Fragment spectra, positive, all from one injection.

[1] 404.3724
**S >50%** 57.0708 [C4H9+]	71.0862 [C5H11+]	109.1012 [C8H13+]	127.1123 [C8H15O+]	138.0914	149.0230
**M 10-50%** 69.0706 [C5H9+]	85.1015 [C6H13+]	123.1178 [C9H15+]	385.3680
Interpretation: Best ion formula, uncertain: C23H50NO4+. Confidence 0.78. Elutes at 1028 s. CE 30.

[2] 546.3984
**S >50%** 89.0604	133.0864
**M 10-50%** 71.0862 [C5H11+]	85.1016 [C6H13+]	165.0906 [C10H13O2+]	247.2074 [C17H27O+]	291.2314	305.1362	377.2891	433.3575 [C27H47NO3+•]
Interpretation: Best ion formula, uncertain: C29H56NO8+. Class: Phenol ethers. Confidence 0.86. Elutes at 1028 s. CE 30.

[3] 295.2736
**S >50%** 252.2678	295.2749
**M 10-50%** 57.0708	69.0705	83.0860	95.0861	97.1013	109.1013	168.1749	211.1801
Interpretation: Fragments with one fitting formula: 168.1749 C11H22N+, 109.1013 C8H13+, 97.1013 C7H13+, 95.0861 C7H11+, 83.0860 C6H11+, 69.0705 C5H9+. Elutes at 1029 s. CE 30.

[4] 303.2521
**S >50%** 57.0709 [C4H9+]	71.0862 [C5H11+]	81.0706 [C6H9+]	85.1017 [C6H13+]	95.0862 [C7H11+]
**M 10-50%** 69.0707 [C5H9+]	109.1013 [C8H13+ loss of C9H22O4]	111.1174 [C8H15+ loss of C9H20O4]	123.1177 [C9H15+ loss of C8H20O4]	285.2447
Interpretation: Ion C17H35O4+, likely [M+H]+ of C17H34O4; structure open. Class: Glycerolipids. Confidence 0.98. Elutes at 1030 s. CE 30.

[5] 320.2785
**S >50%** 57.0708 [C4H9+]	69.0706 [C5H9+]	71.0863 [C5H11+]	81.0706 [C6H9+]	83.0861 [C6H11+]	95.0862 [C7H11+]	97.1016 [C7H13+]	109.1013 [C8H13+]	211.2060 [C14H27O+ loss of C3H11NO3]	285.2400
Interpretation: Ion C17H38NO4+, likely [M+NH4]+ of C17H34O4; structure open. Class: Glycerolipids. Confidence 0.97. Elutes at 1031 s. CE 30.

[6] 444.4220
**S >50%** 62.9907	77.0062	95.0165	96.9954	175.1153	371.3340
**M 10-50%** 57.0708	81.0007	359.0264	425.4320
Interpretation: No confident match or formula. Elutes at 1031 s. CE 30.

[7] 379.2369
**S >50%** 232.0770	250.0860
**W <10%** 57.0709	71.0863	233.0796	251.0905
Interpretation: C24H27NO2, seen as [M+NH4]+; assigned to Octocrylene, CCCCC(CC)COC(=O)C(C#N)=C(c1ccccc1)c1ccccc1. Some main peaks are unassigned, so the spectrum may be mixed. Elutes at 1031 s. CE 30.

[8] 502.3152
**S >50%** 133.1008 [C10H13+]
**M 10-50%** 71.0862 [C5H11+]	85.0651 [C5H9O+]	89.0603	111.0808 [C7H11O+]	121.0654 [C8H9O+]	149.0954	165.0904	171.1020 [C9H15O3+]	291.2325 [C19H31O2+]
Interpretation: Tentatively CCCc1ccc(C2OC(C(O)CO)C3OC(c4ccc(CCC)cc4)OC(CCC)C3O2)cc1 (C29H40O6, [M+NH4]+). Confidence 0.56. Elutes at 1031 s. CE 30.
Candidates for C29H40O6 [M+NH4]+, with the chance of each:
- CCCc1ccc(C2OC(C(O)CO)C3OC(c4ccc(CCC)cc4)OC(CCC)C3O2)cc1: 0.56
- other: 0.44

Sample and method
Sample origin: Homo sapiens
MS platform: Agilent 6545 QTOF
This injection: genotype: control (empty vector); strain: MDA-MB-231; material: breast cancer cells; extract: 80% methanol; chromatography: Reversed phase; Agilent InfityLab Poroshell 120 SB-C18 (100 x 2.1mm, 2.7um)
Study: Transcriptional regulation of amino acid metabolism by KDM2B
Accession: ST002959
